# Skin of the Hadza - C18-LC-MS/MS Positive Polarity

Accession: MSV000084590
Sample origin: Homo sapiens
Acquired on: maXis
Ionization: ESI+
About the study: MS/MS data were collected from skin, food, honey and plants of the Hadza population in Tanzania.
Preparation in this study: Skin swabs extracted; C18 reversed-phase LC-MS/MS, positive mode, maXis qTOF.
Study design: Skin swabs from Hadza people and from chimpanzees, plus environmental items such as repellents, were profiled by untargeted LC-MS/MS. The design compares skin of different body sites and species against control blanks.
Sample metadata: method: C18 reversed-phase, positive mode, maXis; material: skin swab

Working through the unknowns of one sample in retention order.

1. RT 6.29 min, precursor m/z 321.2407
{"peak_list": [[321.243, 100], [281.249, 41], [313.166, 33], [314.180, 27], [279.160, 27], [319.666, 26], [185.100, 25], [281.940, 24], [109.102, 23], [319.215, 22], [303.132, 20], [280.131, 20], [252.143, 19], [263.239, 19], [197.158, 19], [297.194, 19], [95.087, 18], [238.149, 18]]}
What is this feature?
Small ions: 109.102 C8H13+, 95.087 C7H11+.

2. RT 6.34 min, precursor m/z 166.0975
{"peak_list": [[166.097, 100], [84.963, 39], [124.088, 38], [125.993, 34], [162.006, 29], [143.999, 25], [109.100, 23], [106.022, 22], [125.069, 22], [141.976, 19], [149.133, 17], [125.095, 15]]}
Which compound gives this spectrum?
Best ion formula, uncertain: C8H12N3O+. This scan alone may not settle the call.

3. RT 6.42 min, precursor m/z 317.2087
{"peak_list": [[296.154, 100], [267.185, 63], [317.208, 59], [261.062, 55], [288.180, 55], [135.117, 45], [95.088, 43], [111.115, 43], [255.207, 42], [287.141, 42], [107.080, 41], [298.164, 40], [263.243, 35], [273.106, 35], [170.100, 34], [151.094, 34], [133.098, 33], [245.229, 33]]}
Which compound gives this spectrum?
Small ions: 135.117 C10H15+, 107.080 C3H11N2O2+.

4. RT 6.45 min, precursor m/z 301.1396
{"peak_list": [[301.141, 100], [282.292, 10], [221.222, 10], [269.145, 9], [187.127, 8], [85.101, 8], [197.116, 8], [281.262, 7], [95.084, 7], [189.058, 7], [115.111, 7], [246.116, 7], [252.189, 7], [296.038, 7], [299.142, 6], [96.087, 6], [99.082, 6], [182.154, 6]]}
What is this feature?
Best ion formula, uncertain: C16H22NaO4+. This ion alone may not settle the call.

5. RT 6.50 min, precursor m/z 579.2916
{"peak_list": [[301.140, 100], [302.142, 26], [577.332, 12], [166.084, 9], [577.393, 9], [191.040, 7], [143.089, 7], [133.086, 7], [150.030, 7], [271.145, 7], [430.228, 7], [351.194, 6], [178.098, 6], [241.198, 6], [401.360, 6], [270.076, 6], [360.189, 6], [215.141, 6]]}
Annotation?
Best ion formula, uncertain: C32H44NaO8+. This ion alone may not settle the call.

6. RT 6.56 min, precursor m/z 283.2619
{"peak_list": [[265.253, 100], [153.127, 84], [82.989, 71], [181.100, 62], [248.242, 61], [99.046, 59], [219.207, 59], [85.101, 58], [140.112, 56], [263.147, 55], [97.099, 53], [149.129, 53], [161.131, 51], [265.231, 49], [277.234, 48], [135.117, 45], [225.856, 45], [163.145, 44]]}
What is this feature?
Losses from the precursor: H2O to 265.253. Best ion formula, uncertain: C18H35O2+. Much of the strong signal is not assigned to this ion.

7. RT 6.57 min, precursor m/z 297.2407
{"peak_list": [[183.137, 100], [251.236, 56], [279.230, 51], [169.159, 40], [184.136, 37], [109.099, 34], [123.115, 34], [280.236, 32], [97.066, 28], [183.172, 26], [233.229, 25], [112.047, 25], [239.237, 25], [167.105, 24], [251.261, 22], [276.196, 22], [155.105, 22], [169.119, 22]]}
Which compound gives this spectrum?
Losses from the precursor: H2O to 279.230, CH2O2 to 251.236. Composition C18H33O3+; not identified further. This scan alone may not settle the call. Much of the strong signal is not assigned to this ion.

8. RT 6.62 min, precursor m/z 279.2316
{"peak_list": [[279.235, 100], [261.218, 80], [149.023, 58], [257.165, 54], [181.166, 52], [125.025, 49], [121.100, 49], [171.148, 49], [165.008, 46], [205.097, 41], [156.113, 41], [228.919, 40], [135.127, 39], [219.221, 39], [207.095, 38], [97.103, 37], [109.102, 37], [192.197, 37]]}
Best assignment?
Best ion formula, uncertain: C18H31O2+. This ion alone may not settle the call. Much of the strong signal is not assigned to this ion.

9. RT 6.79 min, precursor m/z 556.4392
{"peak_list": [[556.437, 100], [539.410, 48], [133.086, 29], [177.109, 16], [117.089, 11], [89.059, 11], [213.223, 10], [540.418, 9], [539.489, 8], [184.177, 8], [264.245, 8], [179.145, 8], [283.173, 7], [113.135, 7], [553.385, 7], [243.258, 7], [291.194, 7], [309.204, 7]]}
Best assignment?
Losses from the precursor: NH3 to 539.410. Small ions: 89.059 C4H9O2+. Often a marker: 89.059 (polyethylene glycol unit); isomers are possible.

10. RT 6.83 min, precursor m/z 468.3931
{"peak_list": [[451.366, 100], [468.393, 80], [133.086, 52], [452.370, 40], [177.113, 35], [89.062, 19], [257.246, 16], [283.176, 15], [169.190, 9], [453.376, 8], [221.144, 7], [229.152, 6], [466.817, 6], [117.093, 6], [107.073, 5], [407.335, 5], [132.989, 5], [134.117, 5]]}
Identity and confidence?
Losses from the precursor: NH3 to 451.366. Assigned ions: 451.366 C24H51O7+, 257.246 C16H33O2+. [M+NH4]+ of C24H50O7; a weak lead is Hexaethylene glycol monododecyl ether, CCCCCCCCCCCCOCCOCCOCCOCCOCCOCCO or something close to it.
Candidates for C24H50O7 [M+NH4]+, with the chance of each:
- 0.67 Hexaethylene glycol monododecyl ether, CCCCCCCCCCCCOCCOCCOCCOCCOCCOCCO
- 0.33 something else

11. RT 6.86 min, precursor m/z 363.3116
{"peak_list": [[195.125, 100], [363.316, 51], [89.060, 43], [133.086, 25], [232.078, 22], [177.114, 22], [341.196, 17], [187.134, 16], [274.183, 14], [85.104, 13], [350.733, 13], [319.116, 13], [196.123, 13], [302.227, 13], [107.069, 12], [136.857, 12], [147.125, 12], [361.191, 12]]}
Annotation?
Small ions: 147.125 C5H15N4O+, 89.060 C4H9O2+. Often a marker: 89.060 (polyethylene glycol unit); isomers are possible. Ranked ion formulas (unconfirmed): C20H43O5+ (score 0.20, explains 36%).

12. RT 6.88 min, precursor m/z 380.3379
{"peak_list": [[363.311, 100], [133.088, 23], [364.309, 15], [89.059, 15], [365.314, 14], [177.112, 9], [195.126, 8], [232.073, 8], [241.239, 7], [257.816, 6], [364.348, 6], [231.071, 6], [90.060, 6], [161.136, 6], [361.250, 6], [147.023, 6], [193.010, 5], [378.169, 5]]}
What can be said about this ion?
Losses from the precursor: NH3 to 363.311. Peaks explained: 364.309 C19H42NO5+, 363.311 C20H43O5+. [M+NH4]+ of C20H42O5; probably 3,6,9,12-Tetraoxatetracosan-1-ol, CCCCCCCCCCCCOCCOCCOCCOCCO or a near isomer.
Candidates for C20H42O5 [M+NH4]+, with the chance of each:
- 0.83 3,6,9,12-Tetraoxatetracosan-1-ol, CCCCCCCCCCCCOCCOCCOCCOCCO
- 0.17 something else

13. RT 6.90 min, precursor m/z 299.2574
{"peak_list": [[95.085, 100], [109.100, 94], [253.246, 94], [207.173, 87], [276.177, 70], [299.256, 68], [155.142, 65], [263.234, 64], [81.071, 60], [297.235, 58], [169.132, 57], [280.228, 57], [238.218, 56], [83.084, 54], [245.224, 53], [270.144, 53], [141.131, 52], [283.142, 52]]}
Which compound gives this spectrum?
Losses from the precursor: 2 H2O to 263.234, 3 H2O to 245.224. Assigned ions: 95.085 C7H11+, 81.071 C6H9+. Best ion formula, uncertain: C18H35O3+. Much of the strong signal is not assigned to this ion.

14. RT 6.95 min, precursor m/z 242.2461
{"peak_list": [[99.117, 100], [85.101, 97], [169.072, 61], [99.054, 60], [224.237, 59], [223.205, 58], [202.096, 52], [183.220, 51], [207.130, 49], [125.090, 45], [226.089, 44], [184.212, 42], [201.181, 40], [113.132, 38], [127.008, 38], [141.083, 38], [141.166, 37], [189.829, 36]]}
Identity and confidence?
Losses from the precursor: H2O to 224.237. Small ions: 113.132 C8H17+, 99.117 C7H15+, 85.101 C6H13+.

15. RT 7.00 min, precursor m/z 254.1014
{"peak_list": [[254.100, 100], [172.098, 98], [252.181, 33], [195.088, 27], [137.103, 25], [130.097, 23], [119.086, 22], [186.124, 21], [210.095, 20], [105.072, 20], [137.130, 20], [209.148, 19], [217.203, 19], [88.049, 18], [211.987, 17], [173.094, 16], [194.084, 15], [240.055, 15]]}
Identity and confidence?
Small ions: 119.086 C9H11+.

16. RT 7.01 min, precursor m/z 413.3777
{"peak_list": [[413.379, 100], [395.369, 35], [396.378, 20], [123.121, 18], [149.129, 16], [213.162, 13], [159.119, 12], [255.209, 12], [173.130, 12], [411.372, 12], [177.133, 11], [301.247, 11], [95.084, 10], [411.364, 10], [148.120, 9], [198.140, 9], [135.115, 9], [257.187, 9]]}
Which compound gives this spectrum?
Losses from the precursor: H2O to 395.369. Composition C29H49O+; not identified further.

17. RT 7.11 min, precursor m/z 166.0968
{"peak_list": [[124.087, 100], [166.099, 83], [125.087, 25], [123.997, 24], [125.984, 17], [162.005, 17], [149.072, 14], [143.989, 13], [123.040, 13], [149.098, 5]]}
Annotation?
Losses from the precursor: C2H2O to 124.087. Best ion formula, uncertain: C8H12N3O+. This scan alone may not settle the call.
Candidates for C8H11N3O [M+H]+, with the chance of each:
- 0.23 N-(4,6-dimethylpyrimidin-2-yl)acetamide, CC(=O)Nc1nc(C)cc(C)n1
- 0.77 something else

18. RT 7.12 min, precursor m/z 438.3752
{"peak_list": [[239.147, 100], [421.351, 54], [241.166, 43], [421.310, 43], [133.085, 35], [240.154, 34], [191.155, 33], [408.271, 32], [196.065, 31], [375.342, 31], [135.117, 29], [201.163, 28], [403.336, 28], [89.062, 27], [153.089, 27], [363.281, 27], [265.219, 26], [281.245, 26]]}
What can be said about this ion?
Losses from the precursor: NH3 to 421.351, H2O + NH3 to 403.336.

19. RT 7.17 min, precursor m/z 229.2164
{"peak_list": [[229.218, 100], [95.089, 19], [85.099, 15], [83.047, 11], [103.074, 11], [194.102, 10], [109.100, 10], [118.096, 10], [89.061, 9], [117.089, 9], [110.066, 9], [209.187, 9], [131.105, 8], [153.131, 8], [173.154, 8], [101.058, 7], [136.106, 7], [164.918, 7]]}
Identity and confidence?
Losses from the precursor: C4H8 to 173.154. Best ion formula, uncertain: C14H29O2+.

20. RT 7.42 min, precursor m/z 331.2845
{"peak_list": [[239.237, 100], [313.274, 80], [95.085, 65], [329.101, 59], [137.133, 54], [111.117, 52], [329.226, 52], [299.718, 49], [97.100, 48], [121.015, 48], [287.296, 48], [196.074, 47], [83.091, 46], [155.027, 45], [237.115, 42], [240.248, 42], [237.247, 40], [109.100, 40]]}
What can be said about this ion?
Losses from the precursor: H2O to 313.274, CO2 to 287.296. Peaks explained: 313.274 C19H37O3+, 239.237 C16H31O+, 95.085 C7H11+. Composition C19H39O4+; not identified further. Much of the strong signal is not assigned to this ion.

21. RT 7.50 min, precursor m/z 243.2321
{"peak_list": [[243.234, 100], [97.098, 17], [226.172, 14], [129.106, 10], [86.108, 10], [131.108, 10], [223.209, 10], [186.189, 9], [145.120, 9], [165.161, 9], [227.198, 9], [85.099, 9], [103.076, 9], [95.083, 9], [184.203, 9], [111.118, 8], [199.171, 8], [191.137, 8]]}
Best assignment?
Fragments: 199.171 C12H23O2+, 131.108 C7H15O2+, 111.118 C8H15+, 103.076 C5H11O2+. Best ion formula, uncertain: C15H31O2+.

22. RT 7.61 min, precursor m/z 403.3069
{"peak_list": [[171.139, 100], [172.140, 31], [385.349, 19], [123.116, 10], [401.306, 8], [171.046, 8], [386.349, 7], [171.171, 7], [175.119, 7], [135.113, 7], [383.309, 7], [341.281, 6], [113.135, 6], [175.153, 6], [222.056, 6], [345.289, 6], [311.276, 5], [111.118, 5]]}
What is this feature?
Peaks explained: 171.139 C10H19O2+, 111.118 C8H15+. [M+H]+ of C22H42O6; a weak lead is Triethylene glycol bis(2-ethylhexanoate), CCCCC(CC)C(=O)OCCOCCOCCOC(=O)C(CC)CCCC or something close to it.
Candidates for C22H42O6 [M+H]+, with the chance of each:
- 0.13 Triethylene glycol bis(2-ethylhexanoate), CCCCC(CC)C(=O)OCCOCCOCCOC(=O)C(CC)CCCC
- 0.87 something else

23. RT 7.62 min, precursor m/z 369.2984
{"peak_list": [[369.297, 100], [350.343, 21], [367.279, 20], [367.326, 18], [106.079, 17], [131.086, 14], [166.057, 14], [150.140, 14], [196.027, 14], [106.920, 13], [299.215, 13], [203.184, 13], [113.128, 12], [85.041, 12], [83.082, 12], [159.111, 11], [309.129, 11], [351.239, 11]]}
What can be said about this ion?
Best ion formula, uncertain: C20H42NaO4+. This ion alone may not settle the call. Much of the strong signal is not assigned to this ion.

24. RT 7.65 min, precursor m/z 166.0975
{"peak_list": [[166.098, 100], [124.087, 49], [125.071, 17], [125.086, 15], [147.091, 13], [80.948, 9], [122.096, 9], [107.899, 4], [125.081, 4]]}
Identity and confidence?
Losses from the precursor: C2H2O to 124.087. Composition C8H12N3O+; not identified further. Likely class: Organonitrogen compounds. This scan alone may not settle the call.

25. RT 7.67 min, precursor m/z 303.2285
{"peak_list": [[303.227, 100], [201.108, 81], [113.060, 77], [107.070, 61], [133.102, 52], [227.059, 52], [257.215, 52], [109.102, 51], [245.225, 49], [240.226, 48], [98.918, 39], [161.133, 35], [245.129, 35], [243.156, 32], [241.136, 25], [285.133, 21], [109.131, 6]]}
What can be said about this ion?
Small ions: 109.102 C8H13+, 107.070 C4H11O3+.
